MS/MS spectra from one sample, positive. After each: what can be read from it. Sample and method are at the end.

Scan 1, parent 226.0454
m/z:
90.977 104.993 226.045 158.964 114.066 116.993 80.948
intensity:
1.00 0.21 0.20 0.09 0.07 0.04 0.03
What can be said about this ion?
Likely inorganic or metal-containing ion. (p = 0.80). Elutes at 0.4 min.

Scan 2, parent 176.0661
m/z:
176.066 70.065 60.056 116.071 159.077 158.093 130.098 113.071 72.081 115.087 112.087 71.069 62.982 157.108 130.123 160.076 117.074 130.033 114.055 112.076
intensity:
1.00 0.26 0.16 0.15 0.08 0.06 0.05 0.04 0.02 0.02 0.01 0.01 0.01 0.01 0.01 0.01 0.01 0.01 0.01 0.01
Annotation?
[M+H]+ of C5H9N3O4; best candidate, uncertain: Guanidinosuccinate, N=C(N)NC(CC(=O)O)C(=O)O. Class: Carboxylic acids and derivatives. This scan alone may not settle the call. (p = 0.59). Elutes at 0.4 min.
Peak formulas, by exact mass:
- 176.066: C5H10N3O4+ (precursor)
- 72.081: C4H10N+ (loss of CN2O4)
- 70.065: C4H8N+ (loss of CH2N2O4)
Chance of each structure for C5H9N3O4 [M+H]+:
- Guanidinosuccinate, N=C(N)NC(CC(=O)O)C(=O)O 59%
- none of these 41%

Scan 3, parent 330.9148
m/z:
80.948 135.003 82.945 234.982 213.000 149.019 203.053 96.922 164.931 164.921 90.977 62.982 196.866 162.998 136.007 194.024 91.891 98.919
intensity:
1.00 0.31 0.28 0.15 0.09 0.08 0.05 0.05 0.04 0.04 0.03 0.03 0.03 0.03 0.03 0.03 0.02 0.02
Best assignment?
Likely inorganic or metal-containing ion. (p = 0.80). Elutes at 0.3 min.

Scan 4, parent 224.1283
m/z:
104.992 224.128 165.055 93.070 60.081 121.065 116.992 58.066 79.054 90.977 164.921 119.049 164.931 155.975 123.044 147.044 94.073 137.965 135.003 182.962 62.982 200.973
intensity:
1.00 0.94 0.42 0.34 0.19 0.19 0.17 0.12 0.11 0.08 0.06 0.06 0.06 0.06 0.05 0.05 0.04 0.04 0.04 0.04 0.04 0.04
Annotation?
Ion formula probably C12H18NO3+. (p = 0.57). Elutes at 0.4 min.
Peak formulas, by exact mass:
- 224.128: C12H18NO3+ (precursor)
- 165.055: C9H9O3+ (loss of C3H9N)
- 147.044: C9H7O2+ (loss of C3H11NO)
- 123.044: C7H7O2+ (loss of C5H11NO)
- 121.065: C8H9O+ (loss of C4H9NO2)
- 119.049: C8H7O+ (loss of C4H11NO2)
- 93.070: C7H9+ (loss of C5H9NO3)
- 79.054: C6H7+ (loss of C6H11NO3)
- 60.081: C3H10N+ (loss of C9H8O3)
- 58.066: C3H8N+ (loss of C9H10O3)

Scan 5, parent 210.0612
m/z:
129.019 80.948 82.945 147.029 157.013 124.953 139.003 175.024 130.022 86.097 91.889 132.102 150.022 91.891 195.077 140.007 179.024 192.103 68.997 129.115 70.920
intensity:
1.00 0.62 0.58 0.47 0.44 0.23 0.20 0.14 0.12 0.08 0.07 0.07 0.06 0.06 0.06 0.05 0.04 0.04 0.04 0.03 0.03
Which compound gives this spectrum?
[M+NH4]+ of C6H8O7, probably Citric acid, O=C(O)CC(O)(CC(=O)O)C(=O)O. (p = 0.76). Elutes at 0.3 min.
Peak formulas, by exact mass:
- 175.024: C6H7O6+ (loss of H2O + NH3)
- 157.013: C6H5O5+ (loss of 2 H2O + NH3)
- 147.029: C5H7O5+ (loss of CH5NO2)
- 129.019: C5H5O4+ (loss of CH7NO3)
Chance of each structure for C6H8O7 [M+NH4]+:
- Citric acid, O=C(O)CC(O)(CC(=O)O)C(=O)O 76%
- 2-(dioxiran-3-ylmethyl)-2-hydroxybutanedioic acid, O=C(O)CC(O)(CC1OO1)C(=O)O 4%
- none of these 20%

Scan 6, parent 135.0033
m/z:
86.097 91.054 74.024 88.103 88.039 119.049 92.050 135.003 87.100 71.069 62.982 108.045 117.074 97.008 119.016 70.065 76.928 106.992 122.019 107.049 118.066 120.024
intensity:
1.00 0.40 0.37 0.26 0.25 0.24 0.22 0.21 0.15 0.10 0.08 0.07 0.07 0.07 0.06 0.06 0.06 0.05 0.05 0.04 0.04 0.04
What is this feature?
No annotation. Elutes at 0.4 min.

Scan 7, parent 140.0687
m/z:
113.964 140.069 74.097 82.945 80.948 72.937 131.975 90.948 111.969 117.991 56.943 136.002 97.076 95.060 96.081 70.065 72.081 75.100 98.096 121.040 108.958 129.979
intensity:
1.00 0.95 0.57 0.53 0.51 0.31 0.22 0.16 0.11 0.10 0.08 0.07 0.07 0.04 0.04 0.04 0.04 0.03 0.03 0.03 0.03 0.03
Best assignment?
Likely inorganic or metal-containing ion. This scan alone may not settle the call. (p = 0.78). Elutes at 0.4 min.

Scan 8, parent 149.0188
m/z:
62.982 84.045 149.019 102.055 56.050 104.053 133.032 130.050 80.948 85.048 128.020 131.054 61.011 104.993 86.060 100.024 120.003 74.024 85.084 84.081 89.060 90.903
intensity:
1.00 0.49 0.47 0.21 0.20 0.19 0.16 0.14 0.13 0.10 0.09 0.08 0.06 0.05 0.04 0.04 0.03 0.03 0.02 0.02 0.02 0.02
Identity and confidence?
Not annotated. Elutes at 0.4 min.

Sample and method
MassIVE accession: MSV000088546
